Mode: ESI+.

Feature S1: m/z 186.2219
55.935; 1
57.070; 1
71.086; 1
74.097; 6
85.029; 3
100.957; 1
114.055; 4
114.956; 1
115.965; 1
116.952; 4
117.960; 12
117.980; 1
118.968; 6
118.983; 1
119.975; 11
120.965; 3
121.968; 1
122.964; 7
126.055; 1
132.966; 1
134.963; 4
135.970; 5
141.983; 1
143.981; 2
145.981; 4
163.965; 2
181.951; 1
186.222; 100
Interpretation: Ion formula probably C12H28N+. The call may need more than this one scan. Elutes at 10.2 min.

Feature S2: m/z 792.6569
57.070; 3
71.086; 2
95.086; 2
227.201; 100 [C14H27O2+]
255.232; 28 [C16H31O2+]
283.264; 28 [C18H35O2+]
311.295; 91 [C20H39O2+]
Interpretation: Tentatively CCCCCCCCCCCCCCCCCC(=O)OCCOCCOCCOCCOCCOCCOCCOC(=O)CCCCCCCCCCC or a related isomer (C44H86O10, [M+NH4]+). Estimated probability 0.57. Elutes at 8.5 min.
Ranked candidates for C44H86O10 [M+NH4]+: CCCCCCCCCCCCCCCCCC(=O)OCCOCCOCCOCCOCCOCCOCCOC(=O)CCCCCCCCCCC (57%); something else (43%)

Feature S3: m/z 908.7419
57.071; 6 [C4H9+]
66.096; 5
71.086; 5 [C5H11+]
78.036; 5
255.232; 94 [C16H31O2+]
283.264; 71 [C18H35O2+]
311.295; 100 [C20H39O2+]
364.696; 8
398.183; 6
476.116; 7
645.213; 7
813.090; 9
Interpretation: Ion C50H102NO12+, likely [M+NH4]+ of C50H98O12; structure open. Estimated probability 0.78. Elutes at 8.8 min.
Ranked candidates for C50H98O12 [M+NH4]+: CCCCCCCCCCCCCCCC(=O)OCCOCCOCCOCCOCCOCCOCCOCCOCCOC(=O)CCCCCCCCCCCCCCC (48%); something else (52%)

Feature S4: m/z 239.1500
63.908; 3
66.899; 4
89.060; 100 [C4H9O2+ from *CCOCCO]
98.894; 4
98.984; 91
107.070; 5 [C4H11O3+ from *OCCOCCO]
118.860; 3
133.086; 35 [C6H13O3+ from *CCOCCOCCO]
170.964; 5
197.804; 4
239.152; 7 [C10H23O6+ (precursor)]
Interpretation: [M+H]+ of C10H22O6, probably pentaethylene glycol, OCCOCCOCCOCCOCCO. A better scan would help confirm this. Estimated probability 0.79. Elutes at 10.2 min.
Ranked candidates for C10H22O6 [M+H]+: pentaethylene glycol, OCCOCCOCCOCCOCCO (79%); something else (21%)

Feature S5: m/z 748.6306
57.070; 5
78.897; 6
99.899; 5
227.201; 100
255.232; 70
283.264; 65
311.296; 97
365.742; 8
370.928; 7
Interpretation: Ranked ion formulas (unconfirmed): C42H86NO9+ 0.82. If right, neutral C42H85NO9, [M+H]+. If C42H86NO9+: assigned ions: 311.296 C20H39O2+, 283.264 C18H35O2+, 255.232 C16H31O2+, 227.201 C14H27O2+, 57.070 C4H9+. Elutes at 8.5 min.

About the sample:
Species: Homo sapiens
MS platform: Q Exactive
Material: saliva swab
Extract: methanol-water (4:1)
Treatment: bacteriophage therapy with antibiotics
Time: day 18
Method: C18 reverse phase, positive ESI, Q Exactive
Clinical group: Staphylococcus aureus device infection
Title: Bacteriophage
MassIVE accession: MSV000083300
